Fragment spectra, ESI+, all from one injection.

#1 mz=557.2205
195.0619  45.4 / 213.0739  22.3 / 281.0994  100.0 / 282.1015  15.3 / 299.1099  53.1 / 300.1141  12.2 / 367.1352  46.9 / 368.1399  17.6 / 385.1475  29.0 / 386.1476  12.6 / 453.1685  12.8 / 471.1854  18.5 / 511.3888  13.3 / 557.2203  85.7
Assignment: [M+Na]+ of C24H38O13, probably CC(O)CC(=O)OC(C)CC(=O)OC(C)CC(=O)OC(C)CC(=O)OC(C)CC(=O)OC(C)CC(=O)O. Class: Carboxylic acids and derivatives. Estimated probability 0.76. Retention 401 s.
Annotated peaks: m/z 195.0619 C8H12NaO4+ | m/z 471.1854 C22H31O11+ (loss of C2H7NaO2) | m/z 557.2203 C24H38NaO13+ (precursor)
Structure candidates for C24H38O13 [M+Na]+, most likely first: CC(O)CC(=O)OC(C)CC(=O)OC(C)CC(=O)OC(C)CC(=O)OC(C)CC(=O)OC(C)CC(=O)O: 76% | none of these: 24%

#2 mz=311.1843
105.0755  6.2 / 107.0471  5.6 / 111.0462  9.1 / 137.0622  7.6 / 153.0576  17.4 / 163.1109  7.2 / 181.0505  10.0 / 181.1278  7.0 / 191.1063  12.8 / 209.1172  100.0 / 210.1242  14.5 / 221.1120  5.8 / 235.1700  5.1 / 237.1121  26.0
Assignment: Tentative composition C17H27O5+. The call may need more than this one scan. Estimated probability 0.69. Retention 445 s.
Annotated peaks: m/z 163.1109 C11H15O+ | m/z 191.1063 C12H15O2+ | m/z 209.1172 C12H17O3+ | m/z 210.1242 C12H18O3+• | m/z 235.1700 C15H23O2+ (loss of C2H4O3) | m/z 237.1121 C13H17O4+ (loss of C4H10O)

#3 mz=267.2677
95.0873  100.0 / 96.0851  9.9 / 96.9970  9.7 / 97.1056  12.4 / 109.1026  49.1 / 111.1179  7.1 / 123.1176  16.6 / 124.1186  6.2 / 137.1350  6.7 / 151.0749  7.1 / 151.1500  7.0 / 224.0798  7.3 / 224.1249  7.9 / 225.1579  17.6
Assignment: C18H35O+; most likely C18H34O as [M+H]+. No structure assigned. Some main peaks are unassigned, so the spectrum may be mixed. Retention 568 s.

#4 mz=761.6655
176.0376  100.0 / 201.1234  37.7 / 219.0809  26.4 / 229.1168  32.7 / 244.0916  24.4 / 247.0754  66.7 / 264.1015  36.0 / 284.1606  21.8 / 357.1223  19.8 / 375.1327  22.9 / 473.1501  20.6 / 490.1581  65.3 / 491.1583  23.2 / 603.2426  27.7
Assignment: Unknown. Retention 406 s.

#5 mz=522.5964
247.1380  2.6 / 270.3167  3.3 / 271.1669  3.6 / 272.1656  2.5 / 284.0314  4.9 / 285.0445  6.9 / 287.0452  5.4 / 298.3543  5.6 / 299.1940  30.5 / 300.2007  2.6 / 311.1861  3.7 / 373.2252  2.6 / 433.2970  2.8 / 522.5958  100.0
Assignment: Tentative composition C36H76N+. Retention 605 s.

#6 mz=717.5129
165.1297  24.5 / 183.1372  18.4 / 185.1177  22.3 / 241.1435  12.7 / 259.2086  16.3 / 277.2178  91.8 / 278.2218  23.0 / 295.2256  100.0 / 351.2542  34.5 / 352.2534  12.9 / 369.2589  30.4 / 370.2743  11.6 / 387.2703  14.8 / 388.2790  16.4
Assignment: No confident match or formula. Retention 491 s.

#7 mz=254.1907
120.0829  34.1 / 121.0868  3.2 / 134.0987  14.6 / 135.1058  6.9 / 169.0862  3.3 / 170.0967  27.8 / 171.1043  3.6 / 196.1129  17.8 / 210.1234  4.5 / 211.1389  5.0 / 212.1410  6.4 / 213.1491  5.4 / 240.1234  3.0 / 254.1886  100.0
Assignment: Low-mass fragments fit 170.0967 C12H12N+. Retention 569 s.

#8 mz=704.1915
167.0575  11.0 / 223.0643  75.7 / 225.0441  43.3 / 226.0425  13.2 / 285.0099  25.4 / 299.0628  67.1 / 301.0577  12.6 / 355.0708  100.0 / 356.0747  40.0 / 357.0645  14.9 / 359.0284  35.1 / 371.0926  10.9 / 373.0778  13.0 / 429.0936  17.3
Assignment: Reads as siloxane background ion. Estimated probability 0.95. Retention 588 s.

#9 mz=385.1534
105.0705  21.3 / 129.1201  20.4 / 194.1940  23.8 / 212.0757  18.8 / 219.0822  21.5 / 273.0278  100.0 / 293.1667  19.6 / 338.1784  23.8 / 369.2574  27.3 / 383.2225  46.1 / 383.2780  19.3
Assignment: Tentatively 2-Ethylhexyl diphenyl phosphate, CCCCC(CC)COP(=O)(Oc1ccccc1)Oc1ccccc1 (C20H27O4P, [M+Na]+). Retention 560 s.

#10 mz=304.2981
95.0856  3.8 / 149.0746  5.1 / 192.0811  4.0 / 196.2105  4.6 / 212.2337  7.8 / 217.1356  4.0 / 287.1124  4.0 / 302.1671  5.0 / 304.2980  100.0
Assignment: Tentative composition C21H38N+. Retention 621 s.

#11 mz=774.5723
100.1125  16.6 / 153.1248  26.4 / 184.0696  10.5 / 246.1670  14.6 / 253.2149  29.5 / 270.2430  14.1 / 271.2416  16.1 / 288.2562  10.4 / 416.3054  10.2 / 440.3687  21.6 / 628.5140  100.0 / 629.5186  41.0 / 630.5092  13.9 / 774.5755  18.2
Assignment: Tentative composition C42H80NO11+. Estimated probability 0.59. Retention 503 s.
Annotated peaks: m/z 100.1125 C6H14N+ | m/z 253.2149 C16H29O2+ | m/z 270.2430 C16H32NO2+ | m/z 271.2416 C20H31+ | m/z 416.3054 C30H40O+• | m/z 628.5140 C36H70NO7+ | m/z 630.5092 C39H68NO5+ | m/z 774.5755 C42H80NO11+ (precursor)
Structure candidates for C42H79NO11 [M+H]+, most likely first: Rhizoleucinoside, CCCCCCCC(CC(=O)NC(CO)CC(C)C)OC(=O)CC(CCCCCCC)OC(=O)CC(CCCCCCC)OC1OC(C)C(O)C(O)C1O: 38% | none of these: 62%

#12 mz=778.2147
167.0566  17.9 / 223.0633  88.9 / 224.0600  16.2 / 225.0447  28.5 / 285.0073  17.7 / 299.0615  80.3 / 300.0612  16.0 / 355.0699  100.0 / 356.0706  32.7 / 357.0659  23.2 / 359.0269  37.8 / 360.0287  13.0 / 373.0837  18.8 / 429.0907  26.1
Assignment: Reads as siloxane background ion. Estimated probability 0.95. Retention 614 s.

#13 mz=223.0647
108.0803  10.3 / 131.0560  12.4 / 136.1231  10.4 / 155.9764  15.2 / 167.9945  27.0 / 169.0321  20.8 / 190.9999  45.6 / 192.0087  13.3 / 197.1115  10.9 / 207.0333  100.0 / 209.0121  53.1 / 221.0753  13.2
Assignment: Precursor loses 3 H2O to 169.0321. Low-mass fragments fit 108.0803 C7H10N+. Retention 549 s.

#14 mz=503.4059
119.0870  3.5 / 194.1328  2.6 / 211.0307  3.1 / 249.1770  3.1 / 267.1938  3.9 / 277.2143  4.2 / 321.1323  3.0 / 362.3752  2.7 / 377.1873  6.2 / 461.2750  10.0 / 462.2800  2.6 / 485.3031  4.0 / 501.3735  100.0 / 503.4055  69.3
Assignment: Tentative composition C30H56NaO4+. Another ion of the same compound would help confirm this. Retention 606 s.

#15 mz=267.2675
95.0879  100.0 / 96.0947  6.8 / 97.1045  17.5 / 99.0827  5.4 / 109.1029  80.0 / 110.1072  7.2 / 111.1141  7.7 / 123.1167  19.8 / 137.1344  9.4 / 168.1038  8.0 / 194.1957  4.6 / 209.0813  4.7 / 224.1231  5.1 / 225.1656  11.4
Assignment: Tentative composition C18H35O+. The call may need more than this one scan. Some main peaks are unassigned, so the spectrum may be mixed. Retention 589 s.

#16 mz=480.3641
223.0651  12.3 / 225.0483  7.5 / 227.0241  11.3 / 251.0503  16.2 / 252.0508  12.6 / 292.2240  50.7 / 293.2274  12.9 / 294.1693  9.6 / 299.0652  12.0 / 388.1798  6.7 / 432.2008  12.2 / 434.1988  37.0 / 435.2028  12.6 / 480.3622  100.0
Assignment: Tentative composition C26H51NNaO5+. Retention 559 s.

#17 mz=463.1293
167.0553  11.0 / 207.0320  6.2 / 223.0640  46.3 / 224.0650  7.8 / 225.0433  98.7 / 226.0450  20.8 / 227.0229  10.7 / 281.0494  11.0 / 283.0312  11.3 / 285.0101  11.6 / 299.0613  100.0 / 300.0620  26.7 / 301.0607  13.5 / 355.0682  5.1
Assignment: Not annotated. Retention 550 s.

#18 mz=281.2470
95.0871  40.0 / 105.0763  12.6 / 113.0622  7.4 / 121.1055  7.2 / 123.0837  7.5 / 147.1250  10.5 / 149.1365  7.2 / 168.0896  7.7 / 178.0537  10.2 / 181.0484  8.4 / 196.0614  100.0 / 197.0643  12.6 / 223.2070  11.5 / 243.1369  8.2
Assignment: Tentative composition C18H33O2+. Some main peaks are unassigned, so the spectrum may be mixed. Retention 500 s.

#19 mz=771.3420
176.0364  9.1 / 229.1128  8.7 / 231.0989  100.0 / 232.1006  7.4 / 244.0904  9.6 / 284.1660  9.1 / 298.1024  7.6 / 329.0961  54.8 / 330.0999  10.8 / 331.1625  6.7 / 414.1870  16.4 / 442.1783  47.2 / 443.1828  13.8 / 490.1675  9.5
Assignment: Unassigned. Retention 436 s.

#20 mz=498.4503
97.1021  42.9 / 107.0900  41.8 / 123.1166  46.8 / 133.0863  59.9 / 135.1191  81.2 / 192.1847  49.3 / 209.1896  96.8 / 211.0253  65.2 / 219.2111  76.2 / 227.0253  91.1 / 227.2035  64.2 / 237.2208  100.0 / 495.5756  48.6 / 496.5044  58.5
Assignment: Tentative composition C30H60NO4+. Some main peaks are unassigned, so the spectrum may be mixed. Retention 605 s.

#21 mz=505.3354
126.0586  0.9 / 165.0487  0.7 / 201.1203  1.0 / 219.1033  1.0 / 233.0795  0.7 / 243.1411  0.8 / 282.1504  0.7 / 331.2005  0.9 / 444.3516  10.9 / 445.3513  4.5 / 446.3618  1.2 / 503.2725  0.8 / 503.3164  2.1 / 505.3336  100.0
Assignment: No confident match or formula. Retention 402 s.

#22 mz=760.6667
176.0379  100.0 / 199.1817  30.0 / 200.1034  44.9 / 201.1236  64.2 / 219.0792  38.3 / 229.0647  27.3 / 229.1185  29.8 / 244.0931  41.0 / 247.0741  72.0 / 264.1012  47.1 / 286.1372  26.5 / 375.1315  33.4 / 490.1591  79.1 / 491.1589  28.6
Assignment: Unassigned. Retention 407 s.

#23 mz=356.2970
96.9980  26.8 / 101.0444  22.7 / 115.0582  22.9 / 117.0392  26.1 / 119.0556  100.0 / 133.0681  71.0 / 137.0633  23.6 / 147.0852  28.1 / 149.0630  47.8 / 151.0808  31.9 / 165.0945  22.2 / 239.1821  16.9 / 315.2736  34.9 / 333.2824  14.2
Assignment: No annotation. Retention 440 s.

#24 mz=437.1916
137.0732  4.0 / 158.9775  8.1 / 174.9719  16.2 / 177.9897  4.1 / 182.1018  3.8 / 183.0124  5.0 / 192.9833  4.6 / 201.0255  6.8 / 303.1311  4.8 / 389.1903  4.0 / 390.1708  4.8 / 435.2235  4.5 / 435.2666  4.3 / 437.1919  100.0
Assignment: Tentative composition C24H30NaO6+. Another ion of the same compound would help confirm this. Retention 456 s.

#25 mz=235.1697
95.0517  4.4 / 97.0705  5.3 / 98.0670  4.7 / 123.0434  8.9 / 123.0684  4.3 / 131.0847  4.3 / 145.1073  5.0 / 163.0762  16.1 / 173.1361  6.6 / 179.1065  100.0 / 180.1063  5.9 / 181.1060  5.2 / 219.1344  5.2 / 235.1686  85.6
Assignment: C15H23O2+; most likely C15H22O2 as [M+H]+. No structure assigned. This scan alone may not settle the call. Estimated probability 0.91. Retention 507 s.
Annotated peaks: m/z 123.0434 C7H7O2+ | m/z 131.0847 C10H11+ | m/z 179.1065 C11H15O2+ (loss of C4H8) | m/z 235.1686 C15H23O2+ (precursor)

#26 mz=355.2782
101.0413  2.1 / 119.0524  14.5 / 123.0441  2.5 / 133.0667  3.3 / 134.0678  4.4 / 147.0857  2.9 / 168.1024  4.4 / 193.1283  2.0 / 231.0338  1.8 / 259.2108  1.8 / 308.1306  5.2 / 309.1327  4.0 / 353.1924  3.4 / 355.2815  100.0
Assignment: Low-mass fragments fit 123.0441 C7H7O2+. Retention 555 s.

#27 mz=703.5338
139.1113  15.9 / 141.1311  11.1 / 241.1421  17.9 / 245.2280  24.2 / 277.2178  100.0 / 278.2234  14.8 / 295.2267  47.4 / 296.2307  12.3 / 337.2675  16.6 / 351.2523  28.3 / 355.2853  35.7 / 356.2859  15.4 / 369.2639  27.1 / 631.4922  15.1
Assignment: No annotation. Retention 547 s.

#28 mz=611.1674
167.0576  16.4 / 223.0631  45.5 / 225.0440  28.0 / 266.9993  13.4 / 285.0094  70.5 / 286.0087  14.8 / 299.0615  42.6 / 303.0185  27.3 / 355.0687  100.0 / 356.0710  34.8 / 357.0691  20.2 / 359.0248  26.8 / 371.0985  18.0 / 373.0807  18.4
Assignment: Reads as siloxane background ion. Estimated probability 0.95. Retention 608 s.

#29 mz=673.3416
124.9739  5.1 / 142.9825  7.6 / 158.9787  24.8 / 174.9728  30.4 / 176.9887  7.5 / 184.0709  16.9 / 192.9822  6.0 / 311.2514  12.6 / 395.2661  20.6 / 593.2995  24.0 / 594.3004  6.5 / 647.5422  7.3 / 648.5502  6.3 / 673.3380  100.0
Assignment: No confident match or formula. Retention 558 s.

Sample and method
Acquired on: maXis
Run type: blank
Method: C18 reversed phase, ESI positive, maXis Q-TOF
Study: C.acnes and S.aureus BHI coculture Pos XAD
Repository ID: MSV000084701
